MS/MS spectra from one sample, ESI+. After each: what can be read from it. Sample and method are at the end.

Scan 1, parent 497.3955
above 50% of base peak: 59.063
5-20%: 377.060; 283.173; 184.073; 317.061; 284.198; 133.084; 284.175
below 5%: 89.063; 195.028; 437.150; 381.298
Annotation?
Tentative composition C28H53N2O5+. Another ion of the same compound would help confirm this. It comes off at 4.1 min.

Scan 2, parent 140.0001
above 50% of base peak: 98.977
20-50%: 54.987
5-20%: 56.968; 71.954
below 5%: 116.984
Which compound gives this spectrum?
Likely inorganic or metal-containing ion. It comes off at 4.1 min.

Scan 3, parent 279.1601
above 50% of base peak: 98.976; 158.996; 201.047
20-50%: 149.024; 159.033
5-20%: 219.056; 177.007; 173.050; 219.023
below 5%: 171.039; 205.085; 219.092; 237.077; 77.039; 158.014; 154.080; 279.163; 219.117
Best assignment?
Likely calcium adduct ion: CaC13H28O2Na+. It comes off at 4.2 min.

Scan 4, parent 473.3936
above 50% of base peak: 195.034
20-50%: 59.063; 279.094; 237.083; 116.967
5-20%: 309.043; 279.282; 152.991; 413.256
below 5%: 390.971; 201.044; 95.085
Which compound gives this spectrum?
Tentative composition C26H53N2O5+. Another ion of the same compound would help confirm this. Some main peaks are unassigned, so the spectrum may be mixed. It comes off at 4.5 min.

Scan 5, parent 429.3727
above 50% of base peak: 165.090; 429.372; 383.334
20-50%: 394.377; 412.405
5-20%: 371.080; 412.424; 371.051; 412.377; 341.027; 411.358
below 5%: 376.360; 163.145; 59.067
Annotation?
Composition C29H49O2+; not identified further. This scan alone may not settle the call. It comes off at 3.7 min.

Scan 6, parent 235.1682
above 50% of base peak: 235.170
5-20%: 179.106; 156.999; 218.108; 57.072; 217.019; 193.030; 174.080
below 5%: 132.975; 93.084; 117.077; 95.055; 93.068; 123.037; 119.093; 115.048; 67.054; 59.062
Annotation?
Likely formula C15H22O2 ([M+H]+, ion C15H23O2+). It comes off at 3.0 min.

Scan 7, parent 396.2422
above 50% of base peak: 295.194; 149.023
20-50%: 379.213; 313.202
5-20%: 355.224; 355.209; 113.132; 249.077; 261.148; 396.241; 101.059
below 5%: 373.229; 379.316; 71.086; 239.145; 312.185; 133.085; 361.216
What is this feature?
By mass alone: 113.132 C8H17+. Ranked ion formulas (unconfirmed): C18H38NO6S+ (score 0.10, explains 67%). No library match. It comes off at 2.4 min.

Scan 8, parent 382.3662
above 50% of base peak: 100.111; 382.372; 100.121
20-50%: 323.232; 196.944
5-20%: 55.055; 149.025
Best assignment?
Tentative composition C24H48NO2+. It comes off at 3.2 min.
Fragment ions: m/z 55.055 C4H7+ | m/z 100.111 C6H14N+ | m/z 382.372 precursor
Chance of each structure for C24H47NO2 [M+H]+: N-(6-hydroxyhexyl)octadec-9-enamide, CCCCCCCCC=CCCCCCCCC(=O)NCCCCCCO (9%) | not listed (91%)

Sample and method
Source: Homo sapiens
Sample: clinical group: healthy control; material: fasted plasma; method: positive mode QTOF
Dataset: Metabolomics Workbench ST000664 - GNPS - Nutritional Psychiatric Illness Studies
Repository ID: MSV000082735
